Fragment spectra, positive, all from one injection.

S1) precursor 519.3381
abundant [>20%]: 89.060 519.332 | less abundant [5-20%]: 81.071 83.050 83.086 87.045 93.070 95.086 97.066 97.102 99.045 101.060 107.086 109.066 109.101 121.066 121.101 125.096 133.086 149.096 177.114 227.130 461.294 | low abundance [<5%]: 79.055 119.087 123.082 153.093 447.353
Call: Low-mass fragments fit 149.096 C10H13O+, 121.101 C9H13+, 109.101 C8H13+, 107.086 C8H11+, 101.060 C5H9O2+, 99.045 C5H7O2+, 95.086 C7H11+, 93.070 C7H9+, 89.060 C4H9O2+, 87.045 C4H7O2+, 83.086 C6H11+, 81.071 C6H9+. Retention time: 4.5 min.

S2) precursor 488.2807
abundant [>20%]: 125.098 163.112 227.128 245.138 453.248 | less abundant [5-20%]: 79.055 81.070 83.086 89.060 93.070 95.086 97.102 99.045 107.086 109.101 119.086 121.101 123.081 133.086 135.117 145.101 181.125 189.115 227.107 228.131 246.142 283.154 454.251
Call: Low-mass fragments fit 163.112 C11H15O+, 145.101 C11H13+, 135.117 C10H15+, 123.081 C8H11O+, 121.101 C9H13+, 119.086 C9H11+, 109.101 C8H13+, 107.086 C8H11+, 99.045 C5H7O2+, 97.102 C7H13+, 95.086 C7H11+, 93.070 C7H9+, 89.060 C4H9O2+, 83.086 C6H11+, 81.070 C6H9+, 79.055 C6H7+. Retention time: 4.5 min.

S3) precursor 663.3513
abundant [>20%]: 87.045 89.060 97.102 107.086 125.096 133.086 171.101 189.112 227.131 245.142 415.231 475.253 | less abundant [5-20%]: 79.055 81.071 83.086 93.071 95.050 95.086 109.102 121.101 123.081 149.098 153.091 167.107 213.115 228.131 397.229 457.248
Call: Low-mass fragments fit 123.081 C8H11O+, 121.101 C9H13+, 109.102 C8H13+, 107.086 C8H11+, 97.102 C7H13+, 95.086 C7H11+, 95.050 C6H7O+, 89.060 C4H9O2+, 87.045 C4H7O2+, 83.086 C6H11+, 79.055 C6H7+. Retention time: 4.5 min.

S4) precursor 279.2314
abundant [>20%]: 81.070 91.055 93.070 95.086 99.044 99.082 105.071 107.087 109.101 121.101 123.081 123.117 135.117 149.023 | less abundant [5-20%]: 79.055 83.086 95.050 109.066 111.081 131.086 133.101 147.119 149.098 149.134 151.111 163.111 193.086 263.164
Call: Candidate ion formulas, none certain: C18H31O2+ (score 0.86, explains 70%). Assuming C18H31O2+: fragment formulas: 163.111 C11H15O+, 151.111 C10H15O+, 135.117 C10H15+, 131.086 C10H11+, 123.117 C9H15+, 123.081 C8H11O+, 121.101 C9H13+, 111.081 C7H11O+, 109.101 C8H13+, 99.044 C5H7O2+, 95.086 C7H11+, 95.050 C6H7O+, 93.070 C7H9+, 91.055 C7H7+, 83.086 C6H11+, 81.070 C6H9+, 79.055 C6H7+. Retention time: 4.5 min.

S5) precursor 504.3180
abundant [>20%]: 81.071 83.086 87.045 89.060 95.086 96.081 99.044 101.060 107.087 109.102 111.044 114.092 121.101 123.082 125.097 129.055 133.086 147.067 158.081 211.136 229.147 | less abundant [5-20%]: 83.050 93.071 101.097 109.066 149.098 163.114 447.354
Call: Low-mass fragments fit 129.055 C6H9O3+, 121.101 C9H13+, 114.092 C6H12NO+, 111.044 C6H7O2+, 109.102 C8H13+, 101.060 C5H9O2+, 99.044 C5H7O2+, 96.081 C6H10N+, 95.086 C7H11+, 89.060 C4H9O2+, 87.045 C4H7O2+, 83.086 C6H11+. Retention time: 4.5 min.

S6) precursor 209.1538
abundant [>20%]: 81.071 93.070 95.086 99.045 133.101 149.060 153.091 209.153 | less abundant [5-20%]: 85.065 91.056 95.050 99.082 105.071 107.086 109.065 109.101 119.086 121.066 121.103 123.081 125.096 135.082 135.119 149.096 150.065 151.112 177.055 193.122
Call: Ion C13H21O2+, likely [M+H]+ of C13H20O2; structure open. Estimated probability 0.83. Retention time: 4.5 min.
Fragment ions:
- 209.153 C13H21O2+ precursor
- 193.122 C12H17O2+
- 153.091 C9H13O2+
- 151.112 C10H15O+
- 149.096 C10H13O+
- 123.081 C8H11O+
- 119.086 C9H11+
- 109.101 C8H13+
- 109.065 C7H9O+
- 107.086 C8H11+
- 99.045 C5H7O2+
- 95.086 C7H11+
- 95.050 C6H7O+
- 93.070 C7H9+
- 85.065 C5H9O+
- 81.071 C6H9+
Structure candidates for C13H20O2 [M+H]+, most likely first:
- CC(=O)C=CC12OC1(C)CCCC2(C)C: 5%
- hydroxy-beta-ionone, CC(=O)C=CC1=C(C)CC(O)CC1(C)C: 5%
- other: 90%

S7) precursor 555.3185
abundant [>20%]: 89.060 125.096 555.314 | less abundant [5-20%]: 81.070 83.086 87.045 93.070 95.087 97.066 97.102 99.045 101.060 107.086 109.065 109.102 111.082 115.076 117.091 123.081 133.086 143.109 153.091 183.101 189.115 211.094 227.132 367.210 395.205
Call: Low-mass fragments fit 123.081 C8H11O+, 117.091 C6H13O2+, 115.076 C6H11O2+, 109.102 C8H13+, 109.065 C7H9O+, 107.086 C8H11+, 101.060 C5H9O2+, 99.045 C5H7O2+, 97.102 C7H13+, 93.070 C7H9+, 89.060 C4H9O2+, 87.045 C4H7O2+, 83.086 C6H11+, 81.070 C6H9+. Retention time: 4.5 min.

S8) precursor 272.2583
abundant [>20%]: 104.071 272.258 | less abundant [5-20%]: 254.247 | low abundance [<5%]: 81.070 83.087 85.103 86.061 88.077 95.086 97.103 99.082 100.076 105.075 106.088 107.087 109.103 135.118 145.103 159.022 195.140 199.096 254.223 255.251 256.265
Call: Ion formula probably C16H34NO2+. A better scan would help confirm this. Estimated probability 0.78. Retention time: 4.5 min.
Fragment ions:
- 272.258 C16H34NO2+ precursor
- 254.247 C16H32NO+
- 104.071 C4H10NO2+
- 100.076 C5H10NO+
- 95.086 C7H11+
- 81.070 C6H9+

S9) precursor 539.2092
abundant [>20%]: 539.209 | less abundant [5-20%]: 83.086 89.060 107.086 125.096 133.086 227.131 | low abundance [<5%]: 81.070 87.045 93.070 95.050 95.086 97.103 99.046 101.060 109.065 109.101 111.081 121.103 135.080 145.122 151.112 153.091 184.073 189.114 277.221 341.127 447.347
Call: Ion C24H36NaO12+, likely [M+Na]+ of C24H36O12; structure open. Another ion of the same compound would help confirm this. Estimated probability 0.72. Retention time: 4.5 min.
Fragment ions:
- 539.209 C24H36NaO12+ precursor
- 184.073 C9H12O4+•
- 153.091 C9H13O2+
- 151.112 C10H15O+
- 145.122 C8H17O2+
- 135.080 C9H11O+
- 111.081 C7H11O+
- 109.101 C8H13+
- 109.065 C7H9O+
- 107.086 C8H11+
- 101.060 C5H9O2+
- 95.086 C7H11+
- 95.050 C6H7O+
- 93.070 C7H9+
- 89.060 C4H9O2+
- 87.045 C4H7O2+
- 83.086 C6H11+
- 81.070 C6H9+

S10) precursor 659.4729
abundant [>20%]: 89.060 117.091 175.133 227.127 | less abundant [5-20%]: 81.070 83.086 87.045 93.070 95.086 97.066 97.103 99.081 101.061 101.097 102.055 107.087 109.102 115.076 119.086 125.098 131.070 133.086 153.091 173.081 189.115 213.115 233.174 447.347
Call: Low-mass fragments fit 131.070 C6H11O3+, 119.086 C9H11+, 117.091 C6H13O2+, 115.076 C6H11O2+, 109.102 C8H13+, 102.055 C4H8NO2+, 101.097 C6H13O+, 99.081 C6H11O+, 95.086 C7H11+, 93.070 C7H9+, 89.060 C4H9O2+, 87.045 C4H7O2+, 83.086 C6H11+, 81.070 C6H9+. Retention time: 4.6 min.

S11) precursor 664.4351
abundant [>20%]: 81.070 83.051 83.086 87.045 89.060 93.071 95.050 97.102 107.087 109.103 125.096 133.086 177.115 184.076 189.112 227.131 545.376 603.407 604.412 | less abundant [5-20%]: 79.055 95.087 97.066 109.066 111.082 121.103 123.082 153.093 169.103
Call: Low-mass fragments fit 97.102 C7H13+, 95.050 C6H7O+, 89.060 C4H9O2+, 83.086 C6H11+, 81.070 C6H9+. Retention time: 4.6 min.

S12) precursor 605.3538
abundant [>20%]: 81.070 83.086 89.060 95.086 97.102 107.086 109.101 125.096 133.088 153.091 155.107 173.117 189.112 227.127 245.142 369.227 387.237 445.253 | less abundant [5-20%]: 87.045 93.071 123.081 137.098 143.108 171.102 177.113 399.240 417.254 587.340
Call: Ion formula probably C30H53O12+. Estimated probability 0.51. Retention time: 4.6 min.
Fragment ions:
- 387.237 C20H35O7+
- 369.227 C20H33O6+
- 227.127 C12H19O4+
- 189.112 C9H17O4+
- 177.113 C8H17O4+
- 173.117 C9H17O3+
- 171.102 C9H15O3+
- 155.107 C9H15O2+
- 153.091 C9H13O2+
- 123.081 C8H11O+
- 109.101 C8H13+
- 107.086 C8H11+
- 97.102 C7H13+
- 95.086 C7H11+
- 89.060 C4H9O2+
- 87.045 C4H7O2+
- 83.086 C6H11+
- 81.070 C6H9+

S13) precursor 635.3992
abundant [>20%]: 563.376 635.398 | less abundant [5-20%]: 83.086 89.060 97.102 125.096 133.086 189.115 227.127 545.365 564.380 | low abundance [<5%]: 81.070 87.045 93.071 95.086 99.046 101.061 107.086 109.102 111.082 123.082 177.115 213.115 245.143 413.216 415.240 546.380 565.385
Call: Ion formula probably C30H60NaO12+. Another ion of the same compound would help confirm this. Estimated probability 0.57. Retention time: 4.6 min.
Fragment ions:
- 635.398 C30H60NaO12+ precursor
- 563.376 C27H56NaO10+
- 545.365 C27H54NaO9+
- 227.127 C12H19O4+
- 109.102 C8H13+
- 107.086 C8H11+
- 97.102 C7H13+
- 95.086 C7H11+
- 89.060 C4H9O2+
- 87.045 C4H7O2+
- 83.086 C6H11+
- 81.070 C6H9+

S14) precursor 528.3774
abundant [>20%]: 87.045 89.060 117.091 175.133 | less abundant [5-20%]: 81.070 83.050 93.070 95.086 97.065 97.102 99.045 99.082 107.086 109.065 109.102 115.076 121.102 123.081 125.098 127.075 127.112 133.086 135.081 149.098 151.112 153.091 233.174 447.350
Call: Low-mass fragments fit 151.112 C10H15O+, 135.081 C9H11O+, 127.112 C8H15O+, 127.075 C7H11O2+, 123.081 C8H11O+, 121.102 C9H13+, 117.091 C6H13O2+, 115.076 C6H11O2+, 109.102 C8H13+, 109.065 C7H9O+, 107.086 C8H11+, 99.045 C5H7O2+, 97.102 C7H13+, 97.065 C6H9O+, 95.086 C7H11+, 93.070 C7H9+, 89.060 C4H9O2+, 87.045 C4H7O2+, 83.050 C5H7O+, 81.070 C6H9+. Retention time: 4.6 min.

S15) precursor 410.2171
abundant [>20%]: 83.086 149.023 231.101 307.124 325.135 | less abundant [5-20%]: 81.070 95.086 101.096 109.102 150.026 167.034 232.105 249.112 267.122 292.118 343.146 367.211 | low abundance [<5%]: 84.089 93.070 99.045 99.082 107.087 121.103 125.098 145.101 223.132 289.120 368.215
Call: Reads as metal adduct ion. Estimated probability 0.52. Retention time: 4.6 min.

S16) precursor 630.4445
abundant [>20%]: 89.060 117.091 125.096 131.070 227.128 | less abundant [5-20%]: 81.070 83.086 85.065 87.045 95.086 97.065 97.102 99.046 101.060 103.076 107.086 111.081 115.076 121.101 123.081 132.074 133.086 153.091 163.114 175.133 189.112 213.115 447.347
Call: Low-mass fragments fit 131.070 C6H11O3+, 123.081 C8H11O+, 121.101 C9H13+, 117.091 C6H13O2+, 115.076 C6H11O2+, 111.081 C7H11O+, 107.086 C8H11+, 103.076 C5H11O2+, 101.060 C5H9O2+, 97.102 C7H13+, 97.065 C6H9O+, 95.086 C7H11+, 89.060 C4H9O2+, 87.045 C4H7O2+, 85.065 C5H9O+, 83.086 C6H11+, 81.070 C6H9+. Retention time: 4.6 min.

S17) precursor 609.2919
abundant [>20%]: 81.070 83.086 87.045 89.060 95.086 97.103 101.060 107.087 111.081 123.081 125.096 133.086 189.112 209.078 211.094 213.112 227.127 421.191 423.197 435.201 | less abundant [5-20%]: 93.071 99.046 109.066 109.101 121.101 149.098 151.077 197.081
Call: Low-mass fragments fit 123.081 C8H11O+, 121.101 C9H13+, 111.081 C7H11O+, 109.101 C8H13+, 101.060 C5H9O2+, 95.086 C7H11+, 89.060 C4H9O2+, 87.045 C4H7O2+, 83.086 C6H11+, 81.070 C6H9+. Retention time: 4.6 min.

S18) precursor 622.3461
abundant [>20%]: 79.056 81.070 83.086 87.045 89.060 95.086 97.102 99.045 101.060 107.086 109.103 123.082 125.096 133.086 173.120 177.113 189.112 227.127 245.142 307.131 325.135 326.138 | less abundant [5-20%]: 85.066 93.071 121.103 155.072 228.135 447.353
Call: Low-mass fragments fit 107.086 C8H11+, 101.060 C5H9O2+, 99.045 C5H7O2+, 97.102 C7H13+, 95.086 C7H11+, 89.060 C4H9O2+, 87.045 C4H7O2+, 83.086 C6H11+, 81.070 C6H9+. Retention time: 4.6 min.

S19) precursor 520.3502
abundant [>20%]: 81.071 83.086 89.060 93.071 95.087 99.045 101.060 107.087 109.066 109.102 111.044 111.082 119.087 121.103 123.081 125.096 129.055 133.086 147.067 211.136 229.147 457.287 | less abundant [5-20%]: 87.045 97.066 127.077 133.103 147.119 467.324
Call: Low-mass fragments fit 129.055 C6H9O3+, 123.081 C8H11O+, 111.044 C6H7O2+, 109.102 C8H13+, 101.060 C5H9O2+, 99.045 C5H7O2+, 89.060 C4H9O2+, 83.086 C6H11+, 81.071 C6H9+. Retention time: 4.7 min.

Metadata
Organism: Homo sapiens
MS platform: Q Exactive
Study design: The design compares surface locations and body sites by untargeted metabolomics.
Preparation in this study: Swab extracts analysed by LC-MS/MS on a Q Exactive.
Area: left
Material: skin swab
Project: MS Human habitat Group 3
